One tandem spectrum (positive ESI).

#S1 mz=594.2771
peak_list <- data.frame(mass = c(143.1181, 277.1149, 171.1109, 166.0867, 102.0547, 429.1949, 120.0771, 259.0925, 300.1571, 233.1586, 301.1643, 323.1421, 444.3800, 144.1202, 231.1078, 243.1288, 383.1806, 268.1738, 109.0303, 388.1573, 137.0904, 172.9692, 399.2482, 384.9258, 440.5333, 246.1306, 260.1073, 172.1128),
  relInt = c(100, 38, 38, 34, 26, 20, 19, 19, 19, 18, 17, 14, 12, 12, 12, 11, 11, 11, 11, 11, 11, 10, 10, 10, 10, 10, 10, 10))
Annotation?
Ion formula probably C27H40N5O10+. It comes off at 3.5 min.
Fragment ions: 102.0547 C4H8NO2+; 120.0771 C3H10N3O2+; 143.1181 C7H15N2O+; 166.0867 C9H12NO2+; 231.1078 C8H15N4O4+; 243.1288 C6H19N4O6+; 259.0925 C10H15N2O6+; 277.1149 C9H17N4O6+; 383.1806 C18H27N2O7+; 388.1573 C17H26NO9+; 399.2482 C20H35N2O6+; 429.1949 C18H29N4O8+

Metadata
Source: Pseudomonas aeruginosa
Acquired on: maXis
Strain: PACF09
Treatment: no bicarbonate (control)
Data set: Bicarbonate and Pseudomonas 3D
